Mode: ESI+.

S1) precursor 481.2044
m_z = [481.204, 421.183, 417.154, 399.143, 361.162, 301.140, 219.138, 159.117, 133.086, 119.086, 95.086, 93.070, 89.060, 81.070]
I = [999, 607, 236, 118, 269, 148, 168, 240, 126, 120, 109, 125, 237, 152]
annotation = ["C22H34NaO10+ (precursor)", "C20H30NaO8+ (loss of C2H4O2)", "", "", "C18H26NaO6+", "C16H22NaO4+", "C14H19O2+", "C12H15+", "", "C9H11+", "C7H11+", "C7H9+", "C4H9O2+", "C6H9+"]
Call: C22H34NaO10+; most likely C22H34O10 as [M+Na]+. No structure assigned. Confidence 0.82. Retention time: 4.8 min.

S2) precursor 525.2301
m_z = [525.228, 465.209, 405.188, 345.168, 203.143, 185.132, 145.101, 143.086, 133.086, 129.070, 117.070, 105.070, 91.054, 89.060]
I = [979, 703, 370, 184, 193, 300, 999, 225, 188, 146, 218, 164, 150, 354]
annotation = ["C24H38NaO11+ (precursor)", "C22H34NaO9+ (loss of C2H4O2)", "C20H30NaO7+", "C18H26NaO5+", "C14H19O+", "C14H17+", "C11H13+", "C11H11+", "", "C10H9+", "C9H9+", "C8H9+", "C7H7+", "C4H9O2+"]
Call: C24H38NaO11+; most likely C24H38O11 as [M+Na]+. No structure assigned. Confidence 0.78. Retention time: 4.8 min.

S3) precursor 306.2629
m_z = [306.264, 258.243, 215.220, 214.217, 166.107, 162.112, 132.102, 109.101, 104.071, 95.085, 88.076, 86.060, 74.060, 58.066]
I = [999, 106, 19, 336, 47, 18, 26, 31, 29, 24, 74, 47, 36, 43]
annotation = ["C16H36NO4+ (precursor)", "C15H32NO2+ (loss of CH4O2)", "", "C13H28NO+ (loss of C3H8O3)", "C6H16NO4+", "C7H16NO3+", "C6H14NO2+", "C8H13+", "C4H10NO2+", "C7H11+", "C4H10NO+", "C4H8NO+", "C3H8NO+", "C3H8N+"]
Call: Ion formula probably C16H36NO4+. Confidence 0.89. Retention time: 4.8 min.
Structure candidates for C16H35NO4 [M+H]+, most likely first: 3-[decyl(2,3-dihydroxypropyl)amino]propane-1,2-diol, CCCCCCCCCCN(CC(O)CO)CC(O)CO (0.09); CCCCCCCCCC[N+]([O-])(CCO)CCOCCO (in silico) (0.06); none of these (0.85)

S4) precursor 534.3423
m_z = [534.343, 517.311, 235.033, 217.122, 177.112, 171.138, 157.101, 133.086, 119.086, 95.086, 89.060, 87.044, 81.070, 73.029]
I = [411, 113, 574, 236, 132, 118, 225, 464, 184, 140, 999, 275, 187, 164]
annotation = ["C30H48NO7+ (precursor)", "", "", "C14H17O2+", "", "C10H19O2+", "C12H13+", "", "C9H11+", "C7H11+", "", "C4H7O2+", "C6H9+", "C3H5O2+"]
Call: Ion formula probably C30H48NO7+. Confidence 0.60. Retention time: 4.8 min.

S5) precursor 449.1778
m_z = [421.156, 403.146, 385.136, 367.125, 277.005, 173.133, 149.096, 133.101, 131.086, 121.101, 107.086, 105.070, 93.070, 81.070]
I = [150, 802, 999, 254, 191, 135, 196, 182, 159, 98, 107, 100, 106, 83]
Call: By mass alone: 173.133 C13H17+, 131.086 C10H11+, 121.101 C9H13+, 107.086 C8H11+, 105.070 C8H9+, 93.070 C7H9+, 81.070 C6H9+. Tentative formulas, best first: C18H29N2O11+, score 0.16. Retention time: 4.9 min.

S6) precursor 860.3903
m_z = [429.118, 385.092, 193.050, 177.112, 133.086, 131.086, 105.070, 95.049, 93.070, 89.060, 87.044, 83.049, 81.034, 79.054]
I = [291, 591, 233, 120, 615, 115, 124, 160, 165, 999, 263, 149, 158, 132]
annotation = ["C22H21O9+", "C20H17O8+", "C10H9O4+", "C8H17O4+", "", "C10H11+", "C8H9+", "C6H7O+", "C7H9+", "C4H9O2+", "C4H7O2+", "C5H7O+", "C5H5O+", "C6H7+"]
Call: C40H62NO19+; most likely C40H58O19 as [M+NH4]+. No structure assigned. Confidence 0.78. Retention time: 4.8 min.

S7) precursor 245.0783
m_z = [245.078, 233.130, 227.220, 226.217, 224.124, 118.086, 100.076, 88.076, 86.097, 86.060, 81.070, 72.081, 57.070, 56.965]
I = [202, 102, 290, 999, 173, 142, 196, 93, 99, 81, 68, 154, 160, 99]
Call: Ion formula probably C12H14NaO4+. This scan alone may not settle the call. Much of the strong signal is not assigned to this ion. Retention time: 4.9 min.

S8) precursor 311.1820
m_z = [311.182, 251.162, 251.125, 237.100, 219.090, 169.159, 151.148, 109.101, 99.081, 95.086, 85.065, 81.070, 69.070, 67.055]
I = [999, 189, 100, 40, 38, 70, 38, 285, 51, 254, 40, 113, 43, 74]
annotation = ["C15H28NaO5+ (precursor)", "C13H24NaO3+ (loss of C2H4O2)", "C12H20NaO4+ (loss of C3H8O)", "", "", "C11H21O+", "C11H19+", "C8H13+", "C6H11O+", "C7H11+", "C5H9O+", "C6H9+", "C5H9+", "C5H7+"]
Call: C15H28NaO5+; most likely C15H28O5 as [M+Na]+. No structure assigned. This scan alone may not settle the call. Confidence 0.71. Retention time: 4.8 min.

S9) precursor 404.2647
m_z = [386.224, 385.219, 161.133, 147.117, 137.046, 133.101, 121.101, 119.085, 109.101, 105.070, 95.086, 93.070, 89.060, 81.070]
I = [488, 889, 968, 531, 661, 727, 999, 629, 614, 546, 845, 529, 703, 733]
annotation = ["", "", "C12H17+", "C11H15+", "", "", "C9H13+", "C9H11+", "C8H13+", "C8H9+", "C7H11+", "C7H9+", "C4H9O2+", "C6H9+"]
Call: Ion formula probably C20H38NO7+. Confidence 0.56. Retention time: 4.9 min.

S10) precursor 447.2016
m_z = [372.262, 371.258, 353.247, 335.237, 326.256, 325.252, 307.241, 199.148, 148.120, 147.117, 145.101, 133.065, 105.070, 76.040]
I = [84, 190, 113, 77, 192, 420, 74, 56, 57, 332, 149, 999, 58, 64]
annotation = ["", "", "", "", "", "", "", "C15H19+", "", "C11H15+", "C11H13+", "C9H9O+", "C8H9+", ""]
Call: Ion formula probably C24H31O8+. Confidence 0.90. Retention time: 4.8 min.

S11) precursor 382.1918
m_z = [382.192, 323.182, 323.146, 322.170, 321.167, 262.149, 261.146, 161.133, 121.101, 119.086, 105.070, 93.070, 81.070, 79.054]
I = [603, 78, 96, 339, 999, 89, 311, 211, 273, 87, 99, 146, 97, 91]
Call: C18H30NaO7+; most likely C18H30O7 as [M+Na]+. No structure assigned. The selected precursor is its M+1 isotope peak. Confidence 0.90. Retention time: 4.8 min.

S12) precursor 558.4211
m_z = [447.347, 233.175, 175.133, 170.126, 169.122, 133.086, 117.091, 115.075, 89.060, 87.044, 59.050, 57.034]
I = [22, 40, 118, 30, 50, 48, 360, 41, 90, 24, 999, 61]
annotation = ["", "C12H25O4+", "C9H19O3+", "", "C10H17O2+", "", "C6H13O2+", "C6H11O2+", "C4H9O2+", "", "C3H7O+", "C3H5O+"]
Call: Likely PPG (9), CC(O)COC(C)COC(C)COC(C)COC(C)COC(C)COC(C)COC(C)COC(C)CO (C27H56O10, [M+NH4]+). Class: Organooxygen compounds. Confidence 0.82. Retention time: 4.9 min.
Structure candidates for C27H56O10 [M+NH4]+, most likely first: PPG (9), CC(O)COC(C)COC(C)COC(C)COC(C)COC(C)COC(C)COC(C)COC(C)CO (0.82); none of these (0.18)

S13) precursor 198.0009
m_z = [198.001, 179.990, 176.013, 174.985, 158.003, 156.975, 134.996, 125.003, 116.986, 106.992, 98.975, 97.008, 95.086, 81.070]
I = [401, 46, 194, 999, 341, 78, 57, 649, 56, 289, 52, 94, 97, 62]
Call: Likely calcium adduct ion: CaC5H8N3OS+. Confidence 0.56. Retention time: 4.9 min.

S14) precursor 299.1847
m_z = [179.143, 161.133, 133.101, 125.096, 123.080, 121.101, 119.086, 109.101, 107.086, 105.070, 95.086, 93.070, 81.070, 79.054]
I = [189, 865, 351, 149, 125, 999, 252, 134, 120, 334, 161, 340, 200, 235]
annotation = ["C12H19O+", "C12H17+", "", "C8H13O+", "C8H11O+", "C9H13+", "C9H11+", "C8H13+", "C8H11+", "C8H9+", "C7H11+", "C7H9+", "C6H9+", "C6H7+"]
Call: C16H27O5+; most likely C16H26O5 as [M+H]+. No structure assigned. Confidence 0.75. Retention time: 4.9 min.

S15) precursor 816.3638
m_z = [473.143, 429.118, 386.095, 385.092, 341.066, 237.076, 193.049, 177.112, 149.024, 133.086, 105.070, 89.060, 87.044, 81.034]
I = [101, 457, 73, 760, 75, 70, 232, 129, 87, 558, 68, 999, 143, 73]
annotation = ["", "C22H21O9+", "", "C20H17O8+", "C18H13O7+", "C12H13O5+", "C10H9O4+", "C8H17O4+", "C8H5O3+", "", "C8H9+", "C4H9O2+", "C4H7O2+", "C5H5O+"]
Call: C38H58NO18+; most likely C38H54O18 as [M+NH4]+. No structure assigned. Confidence 0.77. Retention time: 4.8 min.

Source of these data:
Organism: Homo sapiens
Mass spectrometer: Q Exactive
Study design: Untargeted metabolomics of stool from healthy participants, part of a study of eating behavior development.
Clinical group: healthy
Method: C18 RP-UHPLC, Q Exactive, positive mode
Material: stool
Extract: ethanol-water (9:1)
Title: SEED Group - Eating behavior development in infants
Keywords: Metabolomics
